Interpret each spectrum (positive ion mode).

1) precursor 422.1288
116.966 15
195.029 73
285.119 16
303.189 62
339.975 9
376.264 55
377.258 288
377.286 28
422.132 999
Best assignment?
The ion is C21H25KN3O2S+. This ion alone may not settle the call. Retention time: 0.6 min.

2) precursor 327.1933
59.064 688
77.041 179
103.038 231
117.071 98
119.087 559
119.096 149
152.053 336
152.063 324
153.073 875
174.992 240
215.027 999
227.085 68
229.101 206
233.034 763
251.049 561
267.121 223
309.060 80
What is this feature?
Fragments with one fitting formula: 119.087 C9H11+, 117.071 C9H9+. Retention time: 1.3 min.

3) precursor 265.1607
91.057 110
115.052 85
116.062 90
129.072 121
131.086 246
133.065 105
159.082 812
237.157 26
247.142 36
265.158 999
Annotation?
Candidate ion formulas, none certain: C16H25OS+ 0.46. Fragments with one fitting formula: 131.086 C10H11+. Retention time: 1.5 min.

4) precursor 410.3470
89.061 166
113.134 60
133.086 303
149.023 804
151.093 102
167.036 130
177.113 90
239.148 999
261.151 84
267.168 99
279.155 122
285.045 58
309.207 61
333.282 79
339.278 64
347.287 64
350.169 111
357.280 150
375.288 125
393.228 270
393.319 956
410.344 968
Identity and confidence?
Fragments with one fitting formula: 113.134 C8H17+, 89.061 C4H9O2+. Retention time: 1.5 min.

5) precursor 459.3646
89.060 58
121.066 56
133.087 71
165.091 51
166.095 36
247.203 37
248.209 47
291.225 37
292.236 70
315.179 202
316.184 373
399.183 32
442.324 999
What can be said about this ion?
Fragments with one fitting formula: 133.087 C6H13O3+, 121.066 C8H9O+, 89.060 C4H9O2+. Retention time: 1.5 min.

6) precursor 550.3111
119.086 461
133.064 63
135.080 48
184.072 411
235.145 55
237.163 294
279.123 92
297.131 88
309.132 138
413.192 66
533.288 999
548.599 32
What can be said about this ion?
Candidate ion formulas, none certain: C28H44N3O8+ 0.47. Mass differences fit NH3 to 533.288. Fragments with one fitting formula: 119.086 C9H11+. Retention time: 1.9 min.

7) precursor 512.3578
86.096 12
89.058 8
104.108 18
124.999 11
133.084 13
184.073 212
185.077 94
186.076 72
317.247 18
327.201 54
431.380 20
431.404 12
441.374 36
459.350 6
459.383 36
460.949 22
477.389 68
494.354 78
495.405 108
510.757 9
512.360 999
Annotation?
Fragments with one fitting formula: 104.108 C5H14NO+, 86.096 C5H12N+. Retention time: 2.0 min.

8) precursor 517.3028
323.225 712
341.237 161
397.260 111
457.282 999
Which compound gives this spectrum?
Candidate ion formulas, none certain: C25H46N2O7P+ 0.11. Mass differences fit C2H4O2 to 457.282. Retention time: 3.7 min.

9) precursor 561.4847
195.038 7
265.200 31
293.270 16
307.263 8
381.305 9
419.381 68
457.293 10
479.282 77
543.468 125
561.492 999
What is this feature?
Tentative composition C36H65O4+. This scan alone may not settle the call. Retention time: 4.2 min.

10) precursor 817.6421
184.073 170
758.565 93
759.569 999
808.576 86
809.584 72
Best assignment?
Tentative composition C46H91NO8P+. The selected precursor is its M+1 isotope peak. Retention time: 6.5 min.

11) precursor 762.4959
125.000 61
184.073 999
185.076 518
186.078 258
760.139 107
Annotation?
Tentative composition C41H74NNaO8P+. Class: Glycerophospholipids. Estimated probability 0.78. Retention time: 6.8 min.

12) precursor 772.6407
161.133 51 C12H17+
473.363 39 C30H49O4+
499.377 272 C32H51O4+
501.393 223 C32H53O4+
527.404 48
549.486 889 C35H65O4+
772.643 999 C48H86NO6+ (precursor)
Best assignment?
Tentative composition C48H86NO6+. Retention time: 9.3 min.

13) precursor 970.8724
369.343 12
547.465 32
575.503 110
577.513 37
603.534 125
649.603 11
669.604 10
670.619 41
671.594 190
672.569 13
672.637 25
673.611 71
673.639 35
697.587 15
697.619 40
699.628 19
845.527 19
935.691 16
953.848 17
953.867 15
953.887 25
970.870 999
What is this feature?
Tentative composition C62H114NO6+. The selected precursor is its M+2 isotope peak. Estimated probability 0.66. Retention time: 11.3 min.

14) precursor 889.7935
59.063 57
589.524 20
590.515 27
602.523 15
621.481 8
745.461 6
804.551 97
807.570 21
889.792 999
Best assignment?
Tentative composition C55H105N2O6+. This ion alone may not settle the call. Retention time: 12.3 min.

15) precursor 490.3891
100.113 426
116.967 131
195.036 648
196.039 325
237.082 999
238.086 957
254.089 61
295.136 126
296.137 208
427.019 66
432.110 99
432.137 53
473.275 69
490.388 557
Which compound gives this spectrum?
Candidate ion formulas, none certain: C27H56NO4S+ 0.15. Fragments with one fitting formula: 100.113 C6H14N+. Retention time: 13.6 min.

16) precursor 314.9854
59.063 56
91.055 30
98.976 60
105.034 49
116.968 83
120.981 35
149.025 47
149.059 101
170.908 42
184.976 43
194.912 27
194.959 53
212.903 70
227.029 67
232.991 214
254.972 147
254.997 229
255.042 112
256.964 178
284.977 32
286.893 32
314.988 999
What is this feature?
Mass differences fit CH2O to 284.977. Fragments with one fitting formula: 91.055 C7H7+. Retention time: 13.8 min.

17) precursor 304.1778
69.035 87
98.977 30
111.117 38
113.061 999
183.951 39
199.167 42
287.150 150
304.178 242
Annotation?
Fragments with one fitting formula: 113.061 C6H9O2+. Retention time: 15.5 min.

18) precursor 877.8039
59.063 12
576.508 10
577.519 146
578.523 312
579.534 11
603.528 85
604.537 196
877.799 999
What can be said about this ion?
Tentative composition C55H106NO6+. The selected precursor is its M+1 isotope peak. Retention time: 15.9 min.

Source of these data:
Species: Homo sapiens
Study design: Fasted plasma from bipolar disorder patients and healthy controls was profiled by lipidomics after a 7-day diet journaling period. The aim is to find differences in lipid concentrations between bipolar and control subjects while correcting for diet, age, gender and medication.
Material: fasted plasma
Clinical group: bipolar disorder (type I)
Method: positive mode QTOF
Project: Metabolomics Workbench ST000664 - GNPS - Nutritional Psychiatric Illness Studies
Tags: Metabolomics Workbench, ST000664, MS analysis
